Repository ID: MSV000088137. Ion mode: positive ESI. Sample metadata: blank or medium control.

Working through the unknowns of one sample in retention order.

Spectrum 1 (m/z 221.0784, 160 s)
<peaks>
221.079 (100) <C10H14NaO4+ precursor>
210.147 (3)
209.811 (3)
204.139 (4)
203.105 (3)
178.123 (4)
172.892 (3)
171.065 (6) <C8H11O4+>
166.933 (3)
143.071 (7) <C7H11O3+>
139.964 (4)
123.081 (3) <C8H11O+>
119.070 (7) <C5H11O3+>
113.060 (13) <C6H9O2+>
111.968 (3)
111.044 (19) <C6H7O2+>
109.065 (3) <C7H9O+>
101.060 (18) <C5H9O2+>
95.060 (3)
90.977 (48)
88.070 (3)
87.044 (16) <C4H7O2+>
59.050 (8) <C3H7O+>
59.007 (2)
58.065 (4)
</peaks>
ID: Tentative composition C10H14NaO4+. Another ion of the same compound would help confirm this. Confidence 0.87.

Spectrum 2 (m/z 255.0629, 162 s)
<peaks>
255.063 (100) <C10H16KO5+ precursor>
239.150 (7)
237.196 (7)
237.149 (12)
232.928 (9)
211.097 (15)
179.107 (7)
177.091 (5)
169.086 (15) <C9H13O3+>
167.086 (17)
155.107 (5) <C9H15O2+>
153.091 (6) <C9H13O2+>
149.096 (5)
139.076 (5) <C8H11O2+>
137.097 (15) <C9H13O+>
136.023 (5)
133.087 (8) <C6H13O3+>
127.076 (6) <C7H11O2+>
123.044 (5) <C7H7O2+>
111.957 (6)
109.101 (6) <C8H13+>
103.075 (8) <C5H11O2+>
101.060 (7) <C5H9O2+>
99.044 (14) <C5H7O2+>
97.065 (6) <C6H9O+>
95.085 (5) <C7H11+>
90.881 (5)
89.060 (11) <C4H9O2+>
87.044 (7) <C4H7O2+>
84.960 (5)
78.008 (4)
73.976 (4)
65.944 (4)
62.001 (4)
59.050 (14) <C3H7O+>
58.066 (19)
</peaks>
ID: Tentative composition C10H16KO5+. Another ion of the same compound would help confirm this. Confidence 0.57.

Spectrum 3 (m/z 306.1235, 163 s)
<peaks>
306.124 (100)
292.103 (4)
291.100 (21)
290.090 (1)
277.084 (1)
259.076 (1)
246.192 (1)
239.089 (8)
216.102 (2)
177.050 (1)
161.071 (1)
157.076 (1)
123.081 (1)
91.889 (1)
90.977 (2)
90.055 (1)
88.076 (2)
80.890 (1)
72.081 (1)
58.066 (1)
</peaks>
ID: Low-mass fragments fit 157.076 C10H9N2+, 88.076 C4H10NO+, 58.066 C3H8N+.

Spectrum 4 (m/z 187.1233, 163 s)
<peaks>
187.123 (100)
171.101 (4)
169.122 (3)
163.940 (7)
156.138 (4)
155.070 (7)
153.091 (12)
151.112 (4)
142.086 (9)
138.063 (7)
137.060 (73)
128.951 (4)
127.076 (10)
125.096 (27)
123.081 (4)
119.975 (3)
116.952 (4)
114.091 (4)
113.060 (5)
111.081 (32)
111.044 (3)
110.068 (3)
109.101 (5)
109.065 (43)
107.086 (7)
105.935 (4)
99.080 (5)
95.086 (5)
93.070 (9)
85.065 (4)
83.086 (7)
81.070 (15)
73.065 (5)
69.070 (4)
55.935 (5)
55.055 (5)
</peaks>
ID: Low-mass fragments fit 109.101 C8H13+, 107.086 C8H11+, 95.086 C7H11+, 93.070 C7H9+, 83.086 C6H11+, 81.070 C6H9+, 69.070 C5H9+, 55.055 C4H7+.

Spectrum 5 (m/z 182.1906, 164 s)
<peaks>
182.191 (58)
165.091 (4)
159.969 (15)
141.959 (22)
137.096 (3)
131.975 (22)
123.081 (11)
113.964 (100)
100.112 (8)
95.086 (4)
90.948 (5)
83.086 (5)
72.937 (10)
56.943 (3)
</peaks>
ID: Tentative composition C12H24N+. Some main peaks are unassigned, so the spectrum may be mixed.

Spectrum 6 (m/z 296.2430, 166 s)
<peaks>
252.189 (4)
251.185 (33) <C12H27O5+>
175.133 (9)
117.091 (40) <C6H13O2+>
59.050 (100) <C3H7O+>
57.034 (8) <C3H5O+>
</peaks>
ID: Tentative composition C14H34NO5+. Confidence 0.71.
Chance of each structure for C14H30O5 [M+NH4]+: CCOCC(C)OCC(C)OCC(C)OCC(C)O 0.27; 2-[2-[2-(2-ethoxypropoxy)propoxy]propoxy]propan-1-ol, CCOC(C)COC(C)COC(C)COC(C)CO 0.08; CCOCCCOCCCOCCCOCCCO (in silico) 0.03; none of these 0.62

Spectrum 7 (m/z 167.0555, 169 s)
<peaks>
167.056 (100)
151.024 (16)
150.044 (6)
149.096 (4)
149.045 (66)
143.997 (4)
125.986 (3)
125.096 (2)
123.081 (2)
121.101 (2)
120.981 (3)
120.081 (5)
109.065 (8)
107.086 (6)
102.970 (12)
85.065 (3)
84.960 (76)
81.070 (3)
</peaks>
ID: Tentative composition C5H11O6+. The call may need more than this one scan.

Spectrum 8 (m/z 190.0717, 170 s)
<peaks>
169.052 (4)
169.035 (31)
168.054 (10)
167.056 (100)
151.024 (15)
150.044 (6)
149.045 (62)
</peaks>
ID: Reads as siloxane background ion. Confidence 0.95.

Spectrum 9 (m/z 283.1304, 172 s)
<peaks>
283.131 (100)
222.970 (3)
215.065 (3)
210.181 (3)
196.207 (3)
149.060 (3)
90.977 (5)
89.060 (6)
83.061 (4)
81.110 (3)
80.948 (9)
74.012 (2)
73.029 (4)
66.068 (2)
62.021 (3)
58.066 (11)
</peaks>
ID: Tentative composition C13H24KO4+. Another ion of the same compound would help confirm this.

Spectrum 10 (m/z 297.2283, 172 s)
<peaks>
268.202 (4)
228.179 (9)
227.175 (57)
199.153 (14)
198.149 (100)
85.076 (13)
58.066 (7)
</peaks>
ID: Ranked ion formulas (unconfirmed): C15H29N4O2+, score 0.52. Top candidate: [M+H]+ of C15H28N4O2. If C15H29N4O2+: assigned ions: 268.202 C14H26N3O2+, 227.175 C12H23N2O2+, 198.149 C11H20NO2+, 85.076 C4H9N2+, 58.066 C3H8N+.

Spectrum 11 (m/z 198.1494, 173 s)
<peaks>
198.149 (100) <C11H20NO2+ precursor>
179.107 (19)
176.014 (19)
166.123 (29) <C10H16NO+>
158.961 (37)
158.003 (71)
146.962 (20)
139.076 (20) <C8H11O2+>
138.128 (24) <C9H16N+>
135.946 (28)
135.117 (21) <C10H15+>
135.081 (19) <C9H11O+>
128.951 (79)
125.096 (20) <C8H13O+>
125.003 (61)
123.081 (40) <C8H11O+>
121.101 (32) <C9H13+>
121.065 (19) <C8H9O+>
119.086 (19) <C9H11+>
111.081 (25) <C7H11O+>
109.101 (35) <C8H13+>
109.065 (20) <C7H9O+>
107.086 (35) <C8H11+>
106.992 (58)
95.086 (42) <C7H11+>
95.049 (36) <C6H7O+>
93.070 (28) <C7H9+>
88.968 (19)
85.065 (22) <C5H9O+>
84.045 (23) <C4H6NO+>
81.070 (38) <C6H9+>
79.054 (21) <C6H7+>
74.097 (22) <C4H12N+>
71.049 (23) <C4H7O+>
70.065 (73) <C4H8N+>
67.055 (25) <C5H7+>
</peaks>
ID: Tentative composition C11H20NO2+. Another ion of the same compound would help confirm this. Confidence 0.81.

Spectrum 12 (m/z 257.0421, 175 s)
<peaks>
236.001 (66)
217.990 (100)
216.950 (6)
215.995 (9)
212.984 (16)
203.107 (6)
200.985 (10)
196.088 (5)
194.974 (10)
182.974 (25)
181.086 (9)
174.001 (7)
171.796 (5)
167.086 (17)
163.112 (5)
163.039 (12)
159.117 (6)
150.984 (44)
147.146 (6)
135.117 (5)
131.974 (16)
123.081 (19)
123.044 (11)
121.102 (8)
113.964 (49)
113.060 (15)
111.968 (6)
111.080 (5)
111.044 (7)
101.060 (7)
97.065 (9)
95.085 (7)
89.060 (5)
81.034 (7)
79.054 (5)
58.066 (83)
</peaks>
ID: Low-mass fragments fit 123.044 C7H7O2+, 111.044 C6H7O2+, 89.060 C4H9O2+, 58.066 C3H8N+.

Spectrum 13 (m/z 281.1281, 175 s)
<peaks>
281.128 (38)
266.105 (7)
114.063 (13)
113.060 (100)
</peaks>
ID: Ranked ion formulas (unconfirmed): C17H17N2O2+, score 0.86. Top candidate: [M+H]+ of C17H16N2O2.

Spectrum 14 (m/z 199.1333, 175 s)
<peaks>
181.123 (7) <C11H17O2+>
176.014 (7)
163.112 (9) <C11H15O+>
159.970 (9)
158.961 (10)
158.003 (17)
146.962 (10)
145.102 (6) <C11H13+>
137.096 (9) <C9H13O+>
135.946 (11)
135.117 (8) <C10H15+>
131.975 (19)
128.951 (30)
125.096 (28) <C8H13O+>
125.003 (22)
123.081 (15) <C8H11O+>
121.101 (12) <C9H13+>
115.980 (9)
113.060 (6) <C6H9O2+>
111.081 (8) <C7H11O+>
111.044 (7) <C6H7O2+>
109.101 (8) <C8H13+>
107.086 (20) <C8H11+>
106.992 (17)
97.065 (7) <C6H9O+>
96.053 (7)
95.086 (14) <C7H11+>
95.049 (100) <C6H7O+>
93.070 (11) <C7H9+>
88.968 (8)
85.065 (16) <C5H9O+>
83.049 (7) <C5H7O+>
81.070 (11) <C6H9+>
74.097 (9)
69.070 (9) <C5H9+>
67.055 (25) <C5H7+>
</peaks>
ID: Tentative composition C11H19O3+. Confidence 0.52.

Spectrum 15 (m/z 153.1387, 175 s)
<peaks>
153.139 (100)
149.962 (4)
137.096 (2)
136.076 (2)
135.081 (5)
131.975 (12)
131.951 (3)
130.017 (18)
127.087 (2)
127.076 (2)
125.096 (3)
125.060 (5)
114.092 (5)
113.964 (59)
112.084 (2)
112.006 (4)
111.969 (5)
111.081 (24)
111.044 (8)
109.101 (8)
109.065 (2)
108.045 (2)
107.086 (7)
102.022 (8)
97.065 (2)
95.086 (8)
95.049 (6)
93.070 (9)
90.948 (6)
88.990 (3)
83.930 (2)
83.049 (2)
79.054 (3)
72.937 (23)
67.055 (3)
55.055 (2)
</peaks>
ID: Tentative composition C9H17N2+. Another ion of the same compound would help confirm this. Some main peaks are unassigned, so the spectrum may be mixed.

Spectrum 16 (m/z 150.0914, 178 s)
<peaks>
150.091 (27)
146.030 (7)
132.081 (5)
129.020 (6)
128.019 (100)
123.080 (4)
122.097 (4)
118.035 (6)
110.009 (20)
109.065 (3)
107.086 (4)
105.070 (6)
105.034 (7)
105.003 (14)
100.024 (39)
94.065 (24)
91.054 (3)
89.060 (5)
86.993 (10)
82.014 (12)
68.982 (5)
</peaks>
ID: Composition C9H12NO+; not identified further. Some main peaks are unassigned, so the spectrum may be mixed.
